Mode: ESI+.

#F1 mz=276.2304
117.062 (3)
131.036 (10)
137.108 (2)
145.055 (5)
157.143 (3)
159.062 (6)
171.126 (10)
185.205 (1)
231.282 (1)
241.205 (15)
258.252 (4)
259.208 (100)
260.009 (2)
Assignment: Ion formula probably C18H30NO+. A better scan would help confirm this. RT 16.9 min.

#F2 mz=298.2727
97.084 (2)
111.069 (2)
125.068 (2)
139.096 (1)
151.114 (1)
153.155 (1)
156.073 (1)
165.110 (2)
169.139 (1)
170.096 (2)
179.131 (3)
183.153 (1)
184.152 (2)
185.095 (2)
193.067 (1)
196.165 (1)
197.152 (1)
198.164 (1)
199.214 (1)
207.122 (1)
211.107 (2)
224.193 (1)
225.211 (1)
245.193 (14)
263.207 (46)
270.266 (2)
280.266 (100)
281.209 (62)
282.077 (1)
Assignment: Ion formula probably C18H36NO2+. A better scan would help confirm this. Much of the strong signal is not assigned to this ion. RT 16.9 min.

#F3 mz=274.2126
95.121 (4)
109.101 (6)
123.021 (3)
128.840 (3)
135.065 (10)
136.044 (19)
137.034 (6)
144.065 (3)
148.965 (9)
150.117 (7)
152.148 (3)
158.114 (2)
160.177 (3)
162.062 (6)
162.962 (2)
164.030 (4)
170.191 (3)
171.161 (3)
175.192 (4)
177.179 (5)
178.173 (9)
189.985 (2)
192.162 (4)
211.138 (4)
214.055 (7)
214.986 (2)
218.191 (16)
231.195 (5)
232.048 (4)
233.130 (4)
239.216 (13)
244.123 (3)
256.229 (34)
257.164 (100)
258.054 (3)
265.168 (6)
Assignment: Ion formula probably C16H29NNaO+. This ion alone may not settle the call. Much of the strong signal is not assigned to this ion. RT 17.1 min.

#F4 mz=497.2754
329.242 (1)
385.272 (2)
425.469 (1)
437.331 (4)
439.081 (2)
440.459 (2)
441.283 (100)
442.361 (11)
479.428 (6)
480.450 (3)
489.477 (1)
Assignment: Ion formula probably C28H43NaO4P+. This ion alone may not settle the call. Much of the strong signal is not assigned to this ion. RT 17.1 min.

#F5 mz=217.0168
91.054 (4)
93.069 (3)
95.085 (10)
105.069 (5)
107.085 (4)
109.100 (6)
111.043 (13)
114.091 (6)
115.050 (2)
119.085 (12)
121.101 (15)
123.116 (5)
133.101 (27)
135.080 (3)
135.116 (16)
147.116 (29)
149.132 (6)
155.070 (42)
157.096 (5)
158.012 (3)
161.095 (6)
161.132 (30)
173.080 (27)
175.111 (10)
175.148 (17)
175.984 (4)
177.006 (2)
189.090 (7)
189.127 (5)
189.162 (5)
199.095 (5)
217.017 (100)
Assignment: Low-mass fragments fit 111.043 C6H7O2+, 93.069 C7H9+, 91.054 C7H7+. Formula: undetermined. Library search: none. RT 17.3 min.

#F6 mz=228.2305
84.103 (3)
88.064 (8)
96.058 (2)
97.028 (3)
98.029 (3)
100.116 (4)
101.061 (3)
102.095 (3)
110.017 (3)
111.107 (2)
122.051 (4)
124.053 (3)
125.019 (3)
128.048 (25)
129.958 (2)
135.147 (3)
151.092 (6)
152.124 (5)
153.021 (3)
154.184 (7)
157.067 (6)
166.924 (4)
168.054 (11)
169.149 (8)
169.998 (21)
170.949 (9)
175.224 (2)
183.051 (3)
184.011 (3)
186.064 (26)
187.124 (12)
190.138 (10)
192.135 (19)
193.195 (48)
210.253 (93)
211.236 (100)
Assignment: Mass differences fit H2O + NH3 to 193.195. Ion formula probably C14H30NO+. Much of the strong signal is not assigned to this ion. RT 17.3 min.

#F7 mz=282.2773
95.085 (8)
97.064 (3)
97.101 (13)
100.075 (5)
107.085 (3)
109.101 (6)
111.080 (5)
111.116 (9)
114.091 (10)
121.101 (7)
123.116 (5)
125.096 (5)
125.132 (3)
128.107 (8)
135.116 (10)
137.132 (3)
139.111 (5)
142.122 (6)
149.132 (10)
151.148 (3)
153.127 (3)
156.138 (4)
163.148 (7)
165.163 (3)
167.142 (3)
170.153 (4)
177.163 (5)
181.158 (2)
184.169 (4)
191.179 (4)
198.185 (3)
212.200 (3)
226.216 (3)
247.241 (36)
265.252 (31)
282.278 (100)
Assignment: Mass differences fit NH3 to 265.252, H2O + NH3 to 247.241. Tentatively the lipid FA 18:1 amide (C18H35NO, [M+H]+). RT 17.3 min.

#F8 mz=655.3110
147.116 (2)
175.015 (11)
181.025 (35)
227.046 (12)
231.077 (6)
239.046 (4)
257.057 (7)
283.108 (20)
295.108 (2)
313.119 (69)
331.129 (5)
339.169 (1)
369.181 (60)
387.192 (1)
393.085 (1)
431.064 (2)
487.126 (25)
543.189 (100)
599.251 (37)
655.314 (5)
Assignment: Mass differences fit C4H8 to 599.251. Formula candidates: C40H44N2NaO5+ (98% of fragment height). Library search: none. RT 17.4 min.

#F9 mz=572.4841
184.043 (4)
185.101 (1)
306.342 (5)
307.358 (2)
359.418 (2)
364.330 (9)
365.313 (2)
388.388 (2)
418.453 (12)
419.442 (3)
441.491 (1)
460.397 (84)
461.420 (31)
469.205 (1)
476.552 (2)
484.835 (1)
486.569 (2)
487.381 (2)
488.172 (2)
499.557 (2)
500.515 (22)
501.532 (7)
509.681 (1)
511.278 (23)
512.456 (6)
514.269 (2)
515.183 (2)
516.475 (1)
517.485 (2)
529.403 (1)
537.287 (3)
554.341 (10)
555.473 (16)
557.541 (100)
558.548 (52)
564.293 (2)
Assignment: Main product ions: 461.420 C27H57O5+, 460.397 C26H54NO5+. Ion formula probably C33H66NO6+. RT 17.6 min.

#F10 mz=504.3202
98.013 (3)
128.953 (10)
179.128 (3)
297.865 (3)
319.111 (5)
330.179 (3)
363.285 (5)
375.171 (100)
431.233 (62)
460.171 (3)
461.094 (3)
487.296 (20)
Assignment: Mass differences fit NH3 to 487.296. Ion formula probably C29H47NO4P+. RT 17.7 min.
Candidates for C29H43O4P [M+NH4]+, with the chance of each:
CC(C)(C)c1cc2c(c(C(C)(C)C)c1)OP(=O)(O)Oc1c(cc(C(C)(C)C)cc1C(C)(C)C)C2 (0.47)
other (0.53)

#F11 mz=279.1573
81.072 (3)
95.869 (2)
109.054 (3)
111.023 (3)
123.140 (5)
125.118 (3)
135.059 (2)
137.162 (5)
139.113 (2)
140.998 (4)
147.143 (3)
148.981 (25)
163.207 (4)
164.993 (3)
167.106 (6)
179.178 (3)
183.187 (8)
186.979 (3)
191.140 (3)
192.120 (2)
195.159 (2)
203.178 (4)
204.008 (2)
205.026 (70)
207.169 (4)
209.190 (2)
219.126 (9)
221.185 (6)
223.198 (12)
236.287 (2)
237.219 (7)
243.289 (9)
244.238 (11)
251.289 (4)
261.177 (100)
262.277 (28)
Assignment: Composition C16H23O4+; not identified further. A better scan would help confirm this. Much of the strong signal is not assigned to this ion. RT 17.7 min.

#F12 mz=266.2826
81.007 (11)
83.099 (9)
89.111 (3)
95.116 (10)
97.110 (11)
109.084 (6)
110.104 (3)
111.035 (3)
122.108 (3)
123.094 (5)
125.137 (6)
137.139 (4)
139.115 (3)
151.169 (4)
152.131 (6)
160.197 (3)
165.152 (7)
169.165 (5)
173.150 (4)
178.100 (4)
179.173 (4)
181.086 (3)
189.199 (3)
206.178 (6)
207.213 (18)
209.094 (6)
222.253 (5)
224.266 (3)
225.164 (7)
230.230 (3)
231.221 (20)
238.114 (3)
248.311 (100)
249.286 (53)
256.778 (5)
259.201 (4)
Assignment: Ion formula probably C18H36N+. Much of the strong signal is not assigned to this ion. RT 17.8 min.

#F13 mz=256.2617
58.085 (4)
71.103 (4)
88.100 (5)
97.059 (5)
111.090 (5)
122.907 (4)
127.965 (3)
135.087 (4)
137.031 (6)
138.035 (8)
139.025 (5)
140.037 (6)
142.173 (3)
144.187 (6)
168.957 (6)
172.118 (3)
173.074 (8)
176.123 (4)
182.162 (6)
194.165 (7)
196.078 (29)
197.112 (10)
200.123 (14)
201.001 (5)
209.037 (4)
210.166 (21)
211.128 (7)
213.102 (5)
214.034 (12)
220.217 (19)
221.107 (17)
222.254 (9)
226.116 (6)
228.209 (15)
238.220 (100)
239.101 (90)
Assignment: Ion formula probably C16H34NO+. Much of the strong signal is not assigned to this ion. RT 17.9 min.

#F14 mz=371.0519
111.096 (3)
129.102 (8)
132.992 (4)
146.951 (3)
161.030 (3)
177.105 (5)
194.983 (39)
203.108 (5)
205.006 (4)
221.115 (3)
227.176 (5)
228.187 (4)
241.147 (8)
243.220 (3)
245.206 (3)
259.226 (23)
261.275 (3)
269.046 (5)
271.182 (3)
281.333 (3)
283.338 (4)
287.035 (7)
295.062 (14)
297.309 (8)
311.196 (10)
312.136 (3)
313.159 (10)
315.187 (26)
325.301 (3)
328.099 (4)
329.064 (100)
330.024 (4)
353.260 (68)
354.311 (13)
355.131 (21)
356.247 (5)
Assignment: Reads as metal adduct ion. A better scan would help confirm this. RT 17.9 min.

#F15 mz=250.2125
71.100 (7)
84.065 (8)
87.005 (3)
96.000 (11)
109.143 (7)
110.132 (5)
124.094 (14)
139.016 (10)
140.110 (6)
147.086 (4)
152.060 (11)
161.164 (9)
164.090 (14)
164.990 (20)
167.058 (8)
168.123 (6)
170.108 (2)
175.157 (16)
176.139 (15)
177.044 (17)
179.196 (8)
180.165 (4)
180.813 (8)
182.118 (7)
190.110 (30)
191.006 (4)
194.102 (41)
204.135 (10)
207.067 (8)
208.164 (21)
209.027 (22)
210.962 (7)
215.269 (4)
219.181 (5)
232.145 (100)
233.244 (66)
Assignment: Low-mass fragments fit 161.164 C8H21N2O+. Formula: undetermined. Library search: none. RT 18.0 min.

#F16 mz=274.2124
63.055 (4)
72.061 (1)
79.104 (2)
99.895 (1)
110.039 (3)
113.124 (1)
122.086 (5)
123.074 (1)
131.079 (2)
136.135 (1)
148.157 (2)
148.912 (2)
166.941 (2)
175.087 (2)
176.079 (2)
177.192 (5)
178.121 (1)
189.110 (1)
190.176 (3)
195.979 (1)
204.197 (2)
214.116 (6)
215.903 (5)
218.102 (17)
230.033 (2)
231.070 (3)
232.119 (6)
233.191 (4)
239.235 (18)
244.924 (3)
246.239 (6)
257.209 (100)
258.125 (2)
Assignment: Ion formula probably C16H29NNaO+. This ion alone may not settle the call. Much of the strong signal is not assigned to this ion. RT 18.1 min.

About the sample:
Species: Homo sapiens
Mass spectrometer: LTQ Orbitrap Velos
Study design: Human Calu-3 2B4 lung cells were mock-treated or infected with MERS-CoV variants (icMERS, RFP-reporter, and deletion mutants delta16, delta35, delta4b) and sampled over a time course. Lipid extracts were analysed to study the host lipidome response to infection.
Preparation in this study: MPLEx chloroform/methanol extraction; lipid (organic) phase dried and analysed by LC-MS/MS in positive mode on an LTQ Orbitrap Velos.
Material: Calu-3 2B4 cells
Method: lipidomics, positive mode
Time: 7 hours
Treatment: mock infection
Dataset: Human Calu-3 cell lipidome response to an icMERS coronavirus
